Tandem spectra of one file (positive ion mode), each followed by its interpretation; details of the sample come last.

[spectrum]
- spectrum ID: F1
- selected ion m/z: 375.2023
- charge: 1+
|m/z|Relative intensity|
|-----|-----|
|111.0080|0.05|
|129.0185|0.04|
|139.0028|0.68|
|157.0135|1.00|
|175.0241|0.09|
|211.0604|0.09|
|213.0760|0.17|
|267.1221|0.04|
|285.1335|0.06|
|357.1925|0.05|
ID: Fragments with one fitting formula: 157.0135 C6H5O5+, 111.0080 C5H3O3+. No confident formula. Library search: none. It comes off at 8.3 min.

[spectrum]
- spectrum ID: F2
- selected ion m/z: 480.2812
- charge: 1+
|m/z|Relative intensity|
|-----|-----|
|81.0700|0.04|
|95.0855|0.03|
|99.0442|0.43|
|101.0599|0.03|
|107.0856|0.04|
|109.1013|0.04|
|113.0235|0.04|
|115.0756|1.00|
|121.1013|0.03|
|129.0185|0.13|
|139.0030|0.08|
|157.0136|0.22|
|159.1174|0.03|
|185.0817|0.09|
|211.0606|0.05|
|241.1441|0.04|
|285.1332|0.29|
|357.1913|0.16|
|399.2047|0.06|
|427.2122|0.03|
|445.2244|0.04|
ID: Fragments with one fitting formula: 157.0136 C6H5O5+, 129.0185 C5H5O4+, 115.0756 C6H11O2+, 99.0442 C5H7O2+. No confident formula. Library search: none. It comes off at 8.3 min.

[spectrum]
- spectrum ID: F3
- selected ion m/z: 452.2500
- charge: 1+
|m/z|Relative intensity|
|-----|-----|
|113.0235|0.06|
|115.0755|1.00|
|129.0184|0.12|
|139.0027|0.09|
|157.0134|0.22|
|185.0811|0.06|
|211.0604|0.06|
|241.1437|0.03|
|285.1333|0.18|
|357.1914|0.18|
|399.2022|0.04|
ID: Fragments with one fitting formula: 157.0134 C6H5O5+, 115.0755 C6H11O2+, 113.0235 C5H5O3+. No confident formula. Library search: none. It comes off at 8.3 min.

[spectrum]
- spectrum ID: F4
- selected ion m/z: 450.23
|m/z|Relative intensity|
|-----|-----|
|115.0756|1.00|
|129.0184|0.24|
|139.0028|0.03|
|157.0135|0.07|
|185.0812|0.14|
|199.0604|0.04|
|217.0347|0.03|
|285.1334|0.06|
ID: Fragments with one fitting formula: 157.0135 C6H5O5+, 115.0756 C6H11O2+. No confident formula. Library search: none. It comes off at 8.3 min.

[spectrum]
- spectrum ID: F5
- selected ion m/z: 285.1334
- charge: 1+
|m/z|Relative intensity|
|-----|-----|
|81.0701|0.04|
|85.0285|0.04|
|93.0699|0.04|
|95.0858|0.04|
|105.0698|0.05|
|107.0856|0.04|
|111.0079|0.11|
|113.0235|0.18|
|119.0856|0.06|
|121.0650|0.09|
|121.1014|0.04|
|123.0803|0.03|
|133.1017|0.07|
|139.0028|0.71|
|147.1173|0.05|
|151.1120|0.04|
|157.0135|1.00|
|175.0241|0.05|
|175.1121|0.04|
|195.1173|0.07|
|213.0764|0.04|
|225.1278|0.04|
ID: Fragments with one fitting formula: 157.0135 C6H5O5+, 133.1017 C10H13+, 121.0650 C8H9O+, 119.0856 C9H11+, 113.0235 C5H5O3+, 111.0079 C5H3O3+. No confident formula. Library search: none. It comes off at 8.4 min.

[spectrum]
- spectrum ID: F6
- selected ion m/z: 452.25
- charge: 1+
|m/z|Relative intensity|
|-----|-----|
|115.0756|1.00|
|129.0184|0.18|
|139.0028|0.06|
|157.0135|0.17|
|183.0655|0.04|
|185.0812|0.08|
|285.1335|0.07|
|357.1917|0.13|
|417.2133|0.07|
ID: Fragments with one fitting formula: 157.0135 C6H5O5+, 115.0756 C6H11O2+. No confident formula. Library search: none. It comes off at 8.4 min.

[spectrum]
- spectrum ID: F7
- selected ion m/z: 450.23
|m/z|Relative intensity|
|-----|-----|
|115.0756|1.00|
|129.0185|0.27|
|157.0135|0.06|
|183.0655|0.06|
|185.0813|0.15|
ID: Fragments with one fitting formula: 157.0135 C6H5O5+, 129.0185 C5H5O4+, 115.0756 C6H11O2+. No confident formula. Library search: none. It comes off at 8.4 min.

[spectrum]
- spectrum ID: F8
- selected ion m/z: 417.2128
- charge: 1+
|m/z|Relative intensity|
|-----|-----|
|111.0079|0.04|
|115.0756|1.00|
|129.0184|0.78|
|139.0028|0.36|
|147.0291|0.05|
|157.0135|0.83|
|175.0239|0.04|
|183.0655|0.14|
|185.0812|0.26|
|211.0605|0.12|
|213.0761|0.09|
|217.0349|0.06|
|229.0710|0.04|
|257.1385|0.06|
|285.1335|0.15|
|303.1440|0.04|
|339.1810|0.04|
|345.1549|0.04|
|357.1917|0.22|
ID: Fragments with one fitting formula: 157.0135 C6H5O5+, 115.0756 C6H11O2+. No confident formula. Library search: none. It comes off at 8.4 min.

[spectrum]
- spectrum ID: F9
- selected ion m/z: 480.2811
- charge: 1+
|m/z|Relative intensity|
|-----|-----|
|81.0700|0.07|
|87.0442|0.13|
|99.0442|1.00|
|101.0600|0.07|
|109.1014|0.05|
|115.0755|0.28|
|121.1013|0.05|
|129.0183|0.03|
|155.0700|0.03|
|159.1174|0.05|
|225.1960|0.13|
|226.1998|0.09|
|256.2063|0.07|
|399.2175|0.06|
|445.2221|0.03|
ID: Fragments with one fitting formula: 121.1013 C9H13+, 115.0755 C6H11O2+, 109.1014 C8H13+, 101.0600 C5H9O2+, 99.0442 C5H7O2+, 87.0442 C4H7O2+, 81.0700 C6H9+. No confident formula. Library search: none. It comes off at 8.5 min.

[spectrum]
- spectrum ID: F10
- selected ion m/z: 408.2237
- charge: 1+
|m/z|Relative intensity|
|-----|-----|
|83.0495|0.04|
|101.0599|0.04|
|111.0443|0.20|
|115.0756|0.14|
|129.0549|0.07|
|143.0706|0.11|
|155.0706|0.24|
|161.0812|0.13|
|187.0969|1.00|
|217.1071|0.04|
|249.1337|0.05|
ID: Fragments with one fitting formula: 161.0812 C7H13O4+, 155.0706 C8H11O3+, 143.0706 C7H11O3+, 129.0549 C6H9O3+, 115.0756 C6H11O2+, 111.0443 C6H7O2+. No confident formula. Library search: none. It comes off at 8.5 min.

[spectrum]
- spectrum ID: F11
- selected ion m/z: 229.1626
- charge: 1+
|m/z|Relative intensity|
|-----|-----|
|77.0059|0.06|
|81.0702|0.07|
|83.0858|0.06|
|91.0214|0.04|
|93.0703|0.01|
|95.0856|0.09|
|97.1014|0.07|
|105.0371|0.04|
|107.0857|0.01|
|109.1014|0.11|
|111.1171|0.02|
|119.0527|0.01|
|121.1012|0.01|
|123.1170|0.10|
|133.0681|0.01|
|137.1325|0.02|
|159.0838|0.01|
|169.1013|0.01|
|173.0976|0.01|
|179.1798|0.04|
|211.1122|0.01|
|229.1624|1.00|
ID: Fragments with one fitting formula: 137.1325 C10H17+, 123.1170 C9H15+, 111.1171 C8H15+, 109.1014 C8H13+, 97.1014 C7H13+, 95.0856 C7H11+, 83.0858 C6H11+, 81.0702 C6H9+. No confident formula. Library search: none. It comes off at 9.0 min.

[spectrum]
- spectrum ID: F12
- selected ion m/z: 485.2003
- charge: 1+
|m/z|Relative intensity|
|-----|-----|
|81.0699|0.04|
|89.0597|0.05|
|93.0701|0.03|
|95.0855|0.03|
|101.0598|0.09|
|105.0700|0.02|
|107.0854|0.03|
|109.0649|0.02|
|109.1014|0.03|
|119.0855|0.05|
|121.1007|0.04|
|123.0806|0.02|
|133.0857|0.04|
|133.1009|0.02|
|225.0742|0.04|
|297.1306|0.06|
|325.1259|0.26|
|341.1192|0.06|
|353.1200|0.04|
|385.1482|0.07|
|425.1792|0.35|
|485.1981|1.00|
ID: Fragments with one fitting formula: 133.1009 C10H13+, 123.0806 C8H11O+, 121.1007 C9H13+, 119.0855 C9H11+, 109.1014 C8H13+, 109.0649 C7H9O+, 107.0854 C8H11+, 105.0700 C8H9+, 101.0598 C5H9O2+, 95.0855 C7H11+, 93.0701 C7H9+, 89.0597 C4H9O2+, 81.0699 C6H9+. Possible markers: 89.0597 (polyethylene glycol unit). No confident formula. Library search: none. It comes off at 9.1 min.

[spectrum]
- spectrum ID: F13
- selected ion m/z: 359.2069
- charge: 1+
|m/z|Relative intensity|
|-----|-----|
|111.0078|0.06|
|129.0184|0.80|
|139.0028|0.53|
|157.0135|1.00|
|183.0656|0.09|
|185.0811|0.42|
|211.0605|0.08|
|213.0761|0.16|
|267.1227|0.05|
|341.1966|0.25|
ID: Fragments with one fitting formula: 157.0135 C6H5O5+, 111.0078 C5H3O3+. No confident formula. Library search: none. It comes off at 9.5 min.

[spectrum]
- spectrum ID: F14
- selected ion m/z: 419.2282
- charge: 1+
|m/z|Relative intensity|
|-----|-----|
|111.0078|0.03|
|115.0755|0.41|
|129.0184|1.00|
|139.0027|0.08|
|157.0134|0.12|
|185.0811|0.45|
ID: Fragments with one fitting formula: 157.0134 C6H5O5+, 115.0755 C6H11O2+. No confident formula. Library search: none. It comes off at 9.9 min.

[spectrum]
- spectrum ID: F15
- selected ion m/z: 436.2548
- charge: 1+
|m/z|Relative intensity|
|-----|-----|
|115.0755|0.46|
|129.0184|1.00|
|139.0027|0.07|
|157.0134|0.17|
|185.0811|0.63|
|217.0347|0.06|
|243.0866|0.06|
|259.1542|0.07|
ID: Fragments with one fitting formula: 157.0134 C6H5O5+, 115.0755 C6H11O2+. No confident formula. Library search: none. It comes off at 9.9 min.

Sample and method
Source given for the study: environmental samples
MS platform: Q Exactive
Sample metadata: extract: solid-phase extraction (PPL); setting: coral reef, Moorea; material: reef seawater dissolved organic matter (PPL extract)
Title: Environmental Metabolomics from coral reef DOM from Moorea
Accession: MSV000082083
